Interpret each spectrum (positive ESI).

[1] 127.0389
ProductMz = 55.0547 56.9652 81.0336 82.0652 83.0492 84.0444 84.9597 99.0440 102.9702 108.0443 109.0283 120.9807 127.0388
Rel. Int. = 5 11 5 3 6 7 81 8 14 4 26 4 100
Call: Best ion formula, uncertain: C6H7O3+. May be an in-source fragment. tR 0.9 min.

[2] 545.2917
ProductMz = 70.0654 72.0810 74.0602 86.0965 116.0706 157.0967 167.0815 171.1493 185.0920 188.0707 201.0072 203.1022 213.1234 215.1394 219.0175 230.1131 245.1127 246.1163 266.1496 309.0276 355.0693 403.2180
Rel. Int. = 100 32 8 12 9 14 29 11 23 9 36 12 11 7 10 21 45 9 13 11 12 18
ion = [C4H8N+] [C4H10N+] [C3H8NO+] [C5H12N+] [C5H10NO2+] [C7H13N2O2+] [C8H11N2O2+] [C9H19N2O+] [C8H13N2O3+] [C11H10NO2+] - [C8H15N2O4+] [C10H17N2O3+] [C10H19N2O3+] - [C9H16N3O4+] [C10H17N2O5+] - [C13H20N3O3+] - - [C17H31N4O7+]
Call: Best ion formula, uncertain: C23H41N6O9+. Another ion of the same compound would help confirm this. Confidence 0.75. tR 1.0 min.

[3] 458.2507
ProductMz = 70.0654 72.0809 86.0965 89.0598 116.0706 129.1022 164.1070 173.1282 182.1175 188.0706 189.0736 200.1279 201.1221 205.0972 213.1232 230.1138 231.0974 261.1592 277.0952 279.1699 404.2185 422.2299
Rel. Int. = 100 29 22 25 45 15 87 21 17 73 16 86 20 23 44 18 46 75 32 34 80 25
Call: Neutral losses: 2 H2O to 422.2299, 3 H2O to 404.2185. By mass alone: 164.1070 C10H14NO+, 129.1022 C6H13N2O+, 116.0706 C5H10NO2+, 89.0598 C4H9O2+, 86.0965 C5H12N+, 72.0809 C4H10N+, 70.0654 C4H8N+. Ranked ion formulas (unconfirmed): C21H36N3O8+ 0.10. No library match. tR 0.7 min.

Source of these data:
Sample origin: Homo sapiens
Instrument: Q Exactive
Study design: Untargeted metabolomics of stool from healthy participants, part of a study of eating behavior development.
Method: C18 RP-UHPLC, Q Exactive, positive mode
Material: stool
Extract: ethanol-water (9:1)
Clinical group: healthy
Dataset: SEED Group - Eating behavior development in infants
